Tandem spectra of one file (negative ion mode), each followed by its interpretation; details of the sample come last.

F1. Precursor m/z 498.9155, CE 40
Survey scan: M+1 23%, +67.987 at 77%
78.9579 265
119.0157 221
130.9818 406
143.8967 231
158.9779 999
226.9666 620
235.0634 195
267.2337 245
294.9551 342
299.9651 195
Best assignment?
Likely inorganic or metal-containing ion. Eluted at 667 s.

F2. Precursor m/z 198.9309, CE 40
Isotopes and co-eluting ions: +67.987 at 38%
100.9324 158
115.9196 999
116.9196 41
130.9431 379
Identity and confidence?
Likely inorganic or metal-containing ion. Eluted at 679 s.

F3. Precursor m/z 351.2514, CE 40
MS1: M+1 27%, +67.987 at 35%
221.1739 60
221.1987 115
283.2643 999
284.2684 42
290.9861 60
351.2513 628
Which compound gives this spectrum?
Tentative composition C21H35O4-. A better scan would help confirm this. Eluted at 673 s.

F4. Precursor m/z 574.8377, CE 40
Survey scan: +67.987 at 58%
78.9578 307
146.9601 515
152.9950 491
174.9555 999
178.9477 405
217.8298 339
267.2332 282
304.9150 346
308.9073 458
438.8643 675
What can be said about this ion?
Likely inorganic or metal-containing ion. Eluted at 695 s.

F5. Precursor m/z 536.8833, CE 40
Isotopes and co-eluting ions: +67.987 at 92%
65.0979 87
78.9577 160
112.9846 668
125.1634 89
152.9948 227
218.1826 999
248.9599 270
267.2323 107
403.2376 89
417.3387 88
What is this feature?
Likely inorganic or metal-containing ion. A better scan would help confirm this. Eluted at 675 s.

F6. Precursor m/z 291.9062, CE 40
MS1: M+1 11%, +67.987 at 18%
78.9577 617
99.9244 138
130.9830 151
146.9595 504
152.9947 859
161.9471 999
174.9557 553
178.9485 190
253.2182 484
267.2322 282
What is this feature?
Likely inorganic or metal-containing ion. Eluted at 702 s.

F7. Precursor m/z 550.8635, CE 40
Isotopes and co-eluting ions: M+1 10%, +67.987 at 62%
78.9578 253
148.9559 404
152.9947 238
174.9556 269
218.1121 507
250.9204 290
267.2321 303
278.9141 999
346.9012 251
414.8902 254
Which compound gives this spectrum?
Likely inorganic or metal-containing ion. Eluted at 688 s.

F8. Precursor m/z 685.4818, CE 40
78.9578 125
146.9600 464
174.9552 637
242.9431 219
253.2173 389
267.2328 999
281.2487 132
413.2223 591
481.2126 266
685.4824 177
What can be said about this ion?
Likely formula C38H71O8P ([M-H]-, ion C38H70O8P-). Much of the strong signal is not assigned to this ion. The spectrum may be mixed. Eluted at 677 s.

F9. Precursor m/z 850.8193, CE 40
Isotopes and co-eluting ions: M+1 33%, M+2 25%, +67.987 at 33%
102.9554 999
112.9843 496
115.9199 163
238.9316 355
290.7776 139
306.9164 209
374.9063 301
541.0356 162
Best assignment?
Likely salt cluster ion: C12H12O24ClNa12-. Eluted at 659 s.

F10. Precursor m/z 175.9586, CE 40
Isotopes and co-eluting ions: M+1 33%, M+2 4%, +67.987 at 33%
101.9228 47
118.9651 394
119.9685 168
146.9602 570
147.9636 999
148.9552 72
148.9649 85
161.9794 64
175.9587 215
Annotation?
Likely inorganic or metal-containing ion. Eluted at 701 s.

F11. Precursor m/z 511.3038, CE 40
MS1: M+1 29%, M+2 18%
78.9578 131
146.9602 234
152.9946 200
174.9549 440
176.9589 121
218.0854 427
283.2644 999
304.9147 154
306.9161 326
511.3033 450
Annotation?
Likely formula C24H49O9P ([M-H]-, ion C24H48O9P-). Eluted at 695 s.

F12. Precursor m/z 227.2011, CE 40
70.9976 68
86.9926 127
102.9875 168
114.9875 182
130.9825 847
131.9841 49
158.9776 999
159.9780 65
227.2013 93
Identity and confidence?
The ion is C14H27O2-. Possibly formed in the source. Much of the strong signal is not assigned to this ion. The spectrum may be mixed. Eluted at 687 s.

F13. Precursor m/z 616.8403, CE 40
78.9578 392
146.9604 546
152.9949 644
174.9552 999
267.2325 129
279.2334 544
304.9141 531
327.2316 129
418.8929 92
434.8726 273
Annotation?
Likely inorganic or metal-containing ion. The spectrum may be mixed. Eluted at 701 s.

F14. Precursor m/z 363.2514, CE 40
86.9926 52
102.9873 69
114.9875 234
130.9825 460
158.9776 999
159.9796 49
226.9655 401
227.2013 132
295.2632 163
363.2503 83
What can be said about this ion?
Tentative composition C22H35O4-. Much of the strong signal is not assigned to this ion. The spectrum may be mixed. Eluted at 675 s.

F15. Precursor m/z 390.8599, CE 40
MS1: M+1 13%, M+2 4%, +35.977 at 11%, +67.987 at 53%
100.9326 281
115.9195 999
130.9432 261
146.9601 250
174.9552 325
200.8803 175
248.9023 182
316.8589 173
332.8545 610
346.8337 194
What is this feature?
Likely inorganic or metal-containing ion. Eluted at 699 s.

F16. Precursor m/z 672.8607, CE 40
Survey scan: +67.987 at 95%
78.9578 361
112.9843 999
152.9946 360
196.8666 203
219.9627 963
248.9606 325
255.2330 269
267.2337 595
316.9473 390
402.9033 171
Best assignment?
Likely inorganic or metal-containing ion. Eluted at 658 s.

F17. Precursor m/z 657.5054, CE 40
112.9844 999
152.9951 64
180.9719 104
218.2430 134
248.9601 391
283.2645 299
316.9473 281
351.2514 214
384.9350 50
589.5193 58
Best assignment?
Likely inorganic or metal-containing ion. The spectrum may be mixed. Eluted at 678 s.

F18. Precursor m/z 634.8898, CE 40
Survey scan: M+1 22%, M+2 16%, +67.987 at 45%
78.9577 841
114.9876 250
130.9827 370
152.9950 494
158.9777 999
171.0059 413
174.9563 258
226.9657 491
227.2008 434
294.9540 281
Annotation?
Likely inorganic or metal-containing ion. Eluted at 681 s.

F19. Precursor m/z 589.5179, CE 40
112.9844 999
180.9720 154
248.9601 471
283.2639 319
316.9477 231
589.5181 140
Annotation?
Likely inorganic or metal-containing ion. The spectrum may be mixed. Eluted at 677 s.

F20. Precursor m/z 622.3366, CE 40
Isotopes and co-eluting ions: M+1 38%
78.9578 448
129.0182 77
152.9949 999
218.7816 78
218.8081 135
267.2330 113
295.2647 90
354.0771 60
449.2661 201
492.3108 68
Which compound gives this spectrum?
Likely formula C29H54NO11P ([M-H]-, ion C29H53NO11P-). Class: Glycerophospholipids. Eluted at 660 s.
Fragment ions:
- 78.9578 = O3P-
- 129.0182 = C5H5O4-
- 152.9949 = C3H6O5P-
- 449.2661 = C22H42O7P-

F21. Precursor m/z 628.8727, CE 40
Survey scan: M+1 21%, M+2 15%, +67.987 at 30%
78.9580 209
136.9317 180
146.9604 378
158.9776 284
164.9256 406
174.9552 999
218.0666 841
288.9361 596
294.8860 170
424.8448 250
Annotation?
Likely inorganic or metal-containing ion. Eluted at 687 s.

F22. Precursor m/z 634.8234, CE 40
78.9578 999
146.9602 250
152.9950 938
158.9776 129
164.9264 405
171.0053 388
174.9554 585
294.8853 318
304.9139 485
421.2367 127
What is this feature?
Likely inorganic or metal-containing ion. The spectrum may be mixed. Eluted at 689 s.

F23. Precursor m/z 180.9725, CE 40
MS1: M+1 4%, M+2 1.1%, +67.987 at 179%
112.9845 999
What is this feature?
Likely inorganic or metal-containing ion. Eluted at 659 s.

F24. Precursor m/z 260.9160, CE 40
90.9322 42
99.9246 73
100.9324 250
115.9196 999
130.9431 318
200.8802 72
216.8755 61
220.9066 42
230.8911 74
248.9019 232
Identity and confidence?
Likely inorganic or metal-containing ion. The spectrum may be mixed. Eluted at 700 s.

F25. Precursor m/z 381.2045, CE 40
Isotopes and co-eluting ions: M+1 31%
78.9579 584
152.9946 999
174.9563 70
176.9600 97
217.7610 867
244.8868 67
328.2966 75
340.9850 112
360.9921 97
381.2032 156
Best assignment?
Tentatively the lipid LPA 14:0 (C17H35O7P, [M-H]-). A better scan would help confirm this. Eluted at 661 s.
Fragment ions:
- 78.9579 = O3P-
- 152.9946 = C3H6O5P-
- 381.2032 = precursor

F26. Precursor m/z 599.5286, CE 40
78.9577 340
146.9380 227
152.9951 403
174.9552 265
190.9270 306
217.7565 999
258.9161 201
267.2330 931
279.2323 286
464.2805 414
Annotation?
Likely inorganic or metal-containing ion. The spectrum may be mixed. Eluted at 667 s.

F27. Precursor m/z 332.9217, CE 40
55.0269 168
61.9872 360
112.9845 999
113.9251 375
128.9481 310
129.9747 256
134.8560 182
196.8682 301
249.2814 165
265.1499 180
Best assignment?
Likely inorganic or metal-containing ion. The spectrum may be mixed. Eluted at 678 s.

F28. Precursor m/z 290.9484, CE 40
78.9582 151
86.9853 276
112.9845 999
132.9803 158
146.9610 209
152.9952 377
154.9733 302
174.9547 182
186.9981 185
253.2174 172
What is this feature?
Likely inorganic or metal-containing ion. The spectrum may be mixed. Eluted at 679 s.

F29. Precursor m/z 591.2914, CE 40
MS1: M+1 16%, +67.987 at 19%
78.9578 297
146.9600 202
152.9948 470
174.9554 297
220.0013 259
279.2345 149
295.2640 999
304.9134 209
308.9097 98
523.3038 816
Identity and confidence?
Tentatively the lipid LPG 19:1 (C25H49O9P, [M-H+HCOONa]-). This ion alone may not settle the call. Eluted at 707 s.
Fragment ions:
- 78.9578 = O3P-
- 295.2640 = C19H35O2-

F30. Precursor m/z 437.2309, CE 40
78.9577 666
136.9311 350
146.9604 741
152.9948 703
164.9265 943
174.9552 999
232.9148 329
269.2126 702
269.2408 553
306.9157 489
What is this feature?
The ion is C20H38O8P-. This ion alone may not settle the call. Much of the strong signal is not assigned to this ion. The spectrum may be mixed. Eluted at 691 s.

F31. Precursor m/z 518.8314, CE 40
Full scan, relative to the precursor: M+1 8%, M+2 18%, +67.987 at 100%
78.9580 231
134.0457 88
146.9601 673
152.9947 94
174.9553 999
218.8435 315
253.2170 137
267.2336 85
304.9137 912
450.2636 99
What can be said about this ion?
Likely inorganic or metal-containing ion. A better scan would help confirm this. Eluted at 709 s.

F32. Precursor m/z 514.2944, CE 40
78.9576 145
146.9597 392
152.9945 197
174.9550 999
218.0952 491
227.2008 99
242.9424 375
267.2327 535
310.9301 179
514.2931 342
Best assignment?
Tentative composition C26H45NO7P-. This ion alone may not settle the call. Much of the strong signal is not assigned to this ion. The spectrum may be mixed. Eluted at 675 s.

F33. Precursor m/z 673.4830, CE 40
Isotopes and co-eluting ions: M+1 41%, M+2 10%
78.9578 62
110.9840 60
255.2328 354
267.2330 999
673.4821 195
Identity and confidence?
The ion is C37H70O8P-. Eluted at 708 s.

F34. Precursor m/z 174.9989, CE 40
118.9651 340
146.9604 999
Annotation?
Likely inorganic or metal-containing ion. The spectrum may be mixed. Eluted at 689 s.

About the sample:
Sample origin: Edwardsiella tarda
Instrument: Agilent 6470A
Time: 5 h
Strain: ATCC 15947
Material: Bacterial cells
Medium: M9 minimal medium
Treatment: exogenous L-arginine
Sample: sample source: Wild-type
Title: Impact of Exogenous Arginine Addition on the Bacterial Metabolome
